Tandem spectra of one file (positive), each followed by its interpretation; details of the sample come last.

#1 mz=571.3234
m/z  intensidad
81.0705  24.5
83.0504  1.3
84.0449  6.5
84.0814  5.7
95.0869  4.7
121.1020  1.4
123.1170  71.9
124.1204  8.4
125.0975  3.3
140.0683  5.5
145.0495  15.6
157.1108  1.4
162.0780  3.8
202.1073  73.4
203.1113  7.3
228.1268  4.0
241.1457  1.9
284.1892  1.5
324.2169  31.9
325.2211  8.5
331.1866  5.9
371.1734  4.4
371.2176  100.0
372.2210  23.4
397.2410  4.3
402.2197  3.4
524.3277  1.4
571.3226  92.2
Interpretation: Low-mass fragments fit 123.1170 C9H15+, 84.0814 C5H10N+, 84.0449 C4H6NO+, 81.0705 C6H9+. Formula: undetermined. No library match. Observed at 4.0 min.

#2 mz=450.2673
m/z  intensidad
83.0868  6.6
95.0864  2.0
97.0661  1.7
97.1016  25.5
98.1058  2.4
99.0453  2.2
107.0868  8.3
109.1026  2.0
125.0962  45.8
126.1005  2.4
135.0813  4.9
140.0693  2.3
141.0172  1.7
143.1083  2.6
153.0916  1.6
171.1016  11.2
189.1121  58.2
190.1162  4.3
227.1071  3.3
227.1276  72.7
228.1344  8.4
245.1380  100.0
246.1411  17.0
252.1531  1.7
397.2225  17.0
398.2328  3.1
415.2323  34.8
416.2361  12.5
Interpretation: Precursor loses H2O + NH3 to 415.2323. Low-mass fragments fit 171.1016 C9H15O3+, 125.0962 C8H13O+, 97.1016 C7H13+. Formula: undetermined. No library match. Observed at 4.0 min.

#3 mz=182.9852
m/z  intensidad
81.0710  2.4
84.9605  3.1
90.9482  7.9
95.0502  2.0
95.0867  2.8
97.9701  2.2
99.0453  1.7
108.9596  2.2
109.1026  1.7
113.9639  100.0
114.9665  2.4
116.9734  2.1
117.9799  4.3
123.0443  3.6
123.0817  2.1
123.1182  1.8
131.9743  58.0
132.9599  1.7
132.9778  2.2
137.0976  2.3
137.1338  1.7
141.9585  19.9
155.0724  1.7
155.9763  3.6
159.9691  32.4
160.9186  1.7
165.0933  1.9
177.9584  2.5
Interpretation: Likely inorganic or metal-containing ion. Observed at 3.9 min.

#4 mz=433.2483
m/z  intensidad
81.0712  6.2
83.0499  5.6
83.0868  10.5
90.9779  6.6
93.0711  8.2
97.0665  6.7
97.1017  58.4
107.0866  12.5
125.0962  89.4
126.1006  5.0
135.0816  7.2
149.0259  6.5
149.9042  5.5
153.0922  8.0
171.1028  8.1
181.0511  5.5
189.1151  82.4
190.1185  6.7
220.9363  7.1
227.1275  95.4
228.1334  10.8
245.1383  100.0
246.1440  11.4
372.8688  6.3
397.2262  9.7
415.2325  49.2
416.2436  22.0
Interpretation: Likely magnesium adduct ion: MgC18H39N3O5S+. Observed at 4.0 min.

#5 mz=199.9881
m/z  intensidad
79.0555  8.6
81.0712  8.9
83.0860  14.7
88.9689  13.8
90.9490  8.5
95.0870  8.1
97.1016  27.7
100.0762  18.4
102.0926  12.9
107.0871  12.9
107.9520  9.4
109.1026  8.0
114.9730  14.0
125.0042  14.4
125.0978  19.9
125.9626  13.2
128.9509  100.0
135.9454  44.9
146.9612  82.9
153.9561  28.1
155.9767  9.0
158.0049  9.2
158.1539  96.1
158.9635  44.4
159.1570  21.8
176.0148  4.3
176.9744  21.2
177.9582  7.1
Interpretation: Likely inorganic or metal-containing ion. Observed at 4.0 min.

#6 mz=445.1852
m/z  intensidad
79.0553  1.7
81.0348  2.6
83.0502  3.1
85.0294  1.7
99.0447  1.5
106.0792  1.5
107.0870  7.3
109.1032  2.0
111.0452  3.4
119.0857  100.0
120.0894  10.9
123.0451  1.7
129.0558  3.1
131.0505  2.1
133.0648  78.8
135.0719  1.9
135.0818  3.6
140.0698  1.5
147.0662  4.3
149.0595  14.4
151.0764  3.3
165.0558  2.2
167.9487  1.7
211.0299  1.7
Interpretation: Ion C24H29O8+, likely [M+H]+ of C24H28O8; structure open. Observed at 4.1 min.
Assigned peaks: 119.0857 C9H11+ | 133.0648 C9H9O+ | 147.0662 C6H11O4+ | 149.0595 C9H9O2+

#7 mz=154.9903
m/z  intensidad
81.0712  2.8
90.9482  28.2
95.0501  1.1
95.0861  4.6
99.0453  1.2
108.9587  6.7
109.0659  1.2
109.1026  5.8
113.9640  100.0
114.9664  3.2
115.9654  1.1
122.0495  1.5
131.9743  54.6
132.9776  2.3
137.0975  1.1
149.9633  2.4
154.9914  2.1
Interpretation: Likely iron adduct ion: FeC4H7N2O+. Observed at 4.0 min.

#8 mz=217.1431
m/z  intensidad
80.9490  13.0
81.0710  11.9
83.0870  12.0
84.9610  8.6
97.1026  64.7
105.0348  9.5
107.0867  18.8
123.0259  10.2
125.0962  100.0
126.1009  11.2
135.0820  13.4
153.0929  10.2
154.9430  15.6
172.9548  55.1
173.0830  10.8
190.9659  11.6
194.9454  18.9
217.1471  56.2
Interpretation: Ion C11H21O4+, likely [M+H]+ of C11H20O4; structure open. Observed at 4.1 min.

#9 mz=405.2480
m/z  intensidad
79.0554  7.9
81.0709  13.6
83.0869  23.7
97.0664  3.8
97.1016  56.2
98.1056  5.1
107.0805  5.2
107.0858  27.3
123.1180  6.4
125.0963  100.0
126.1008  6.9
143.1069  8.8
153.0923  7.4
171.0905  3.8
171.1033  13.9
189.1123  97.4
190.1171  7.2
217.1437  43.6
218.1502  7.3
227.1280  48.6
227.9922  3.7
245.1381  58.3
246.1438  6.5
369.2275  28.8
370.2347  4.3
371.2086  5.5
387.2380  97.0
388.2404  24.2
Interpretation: Ion formula probably C20H37O8+. Observed at 3.9 min.
Assigned peaks: 81.0709 C6H9+ | 97.1016 C7H13+ | 107.0858 C8H11+ | 123.1180 C9H15+ | 125.0963 C8H13O+ | 143.1069 C8H15O2+ | 153.0923 C9H13O2+ | 189.1123 C9H17O4+ | 217.1437 C11H21O4+ | 227.1280 C12H19O4+ | 245.1381 C12H21O5+ | 369.2275 C20H33O6+ (loss of 2 H2O) | 387.2380 C20H35O7+ (loss of H2O)

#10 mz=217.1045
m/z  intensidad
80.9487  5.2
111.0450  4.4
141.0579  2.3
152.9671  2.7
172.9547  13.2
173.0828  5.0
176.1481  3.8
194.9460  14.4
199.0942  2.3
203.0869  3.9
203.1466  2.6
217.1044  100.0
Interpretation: Likely inorganic or metal-containing ion. A better scan would help confirm this. Observed at 3.9 min.

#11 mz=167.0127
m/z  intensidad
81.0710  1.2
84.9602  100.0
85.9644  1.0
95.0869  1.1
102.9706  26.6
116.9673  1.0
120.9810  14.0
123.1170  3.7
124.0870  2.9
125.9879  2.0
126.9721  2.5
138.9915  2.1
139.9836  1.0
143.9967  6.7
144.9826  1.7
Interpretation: Likely inorganic or metal-containing ion. Observed at 3.9 min.

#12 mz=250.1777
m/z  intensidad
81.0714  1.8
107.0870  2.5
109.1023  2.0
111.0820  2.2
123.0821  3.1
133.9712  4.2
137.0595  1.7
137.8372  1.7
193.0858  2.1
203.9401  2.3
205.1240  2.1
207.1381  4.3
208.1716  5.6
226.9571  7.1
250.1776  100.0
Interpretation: Ion formula C13H25NNaO2+; adduct and structure open. Another ion of the same compound would help confirm this. Observed at 4.1 min.

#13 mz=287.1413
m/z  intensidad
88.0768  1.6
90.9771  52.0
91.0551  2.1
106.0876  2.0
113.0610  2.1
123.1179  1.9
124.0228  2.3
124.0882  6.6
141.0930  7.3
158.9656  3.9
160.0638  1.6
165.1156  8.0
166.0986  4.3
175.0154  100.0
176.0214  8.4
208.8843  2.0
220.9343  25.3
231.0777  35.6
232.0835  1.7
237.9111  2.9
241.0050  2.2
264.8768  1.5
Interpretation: Ion formula probably C14H24O4P+. Observed at 4.0 min.
Ranked candidates for C14H23O4P [M+H]+: dibutyl phenyl phosphate, CCCCOP(=O)(OCCCC)Oc1ccccc1 0.38 | none of these 0.62
Assigned peaks: 175.0154 C6H8O4P+ | 231.0777 C10H16O4P+ (loss of C4H8)

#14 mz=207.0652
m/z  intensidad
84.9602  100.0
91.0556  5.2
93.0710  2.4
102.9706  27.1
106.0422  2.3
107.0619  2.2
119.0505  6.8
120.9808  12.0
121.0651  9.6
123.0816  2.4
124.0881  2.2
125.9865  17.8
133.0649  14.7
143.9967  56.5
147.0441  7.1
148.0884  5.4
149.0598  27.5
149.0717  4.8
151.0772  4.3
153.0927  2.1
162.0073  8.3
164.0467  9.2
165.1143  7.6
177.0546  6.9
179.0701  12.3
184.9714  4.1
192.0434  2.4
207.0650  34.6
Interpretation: Ion formula C11H11O4+; adduct and structure open. Some main peaks are unassigned, so the spectrum may be mixed. Observed at 3.9 min.

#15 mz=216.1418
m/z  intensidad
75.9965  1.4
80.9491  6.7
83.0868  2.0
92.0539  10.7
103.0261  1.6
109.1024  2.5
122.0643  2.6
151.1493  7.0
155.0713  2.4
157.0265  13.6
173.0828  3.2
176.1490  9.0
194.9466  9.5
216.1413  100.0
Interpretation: Ion formula probably C11H22NOS+. A better scan would help confirm this. Observed at 4.0 min.

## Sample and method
Listed for the study as a whole: Homo sapiens, environmental samples
Instrument: Orbitrap (Q-Exactive)
Study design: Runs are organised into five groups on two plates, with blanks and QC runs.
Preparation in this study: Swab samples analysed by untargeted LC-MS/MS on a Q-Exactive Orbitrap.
Material: swab
MassIVE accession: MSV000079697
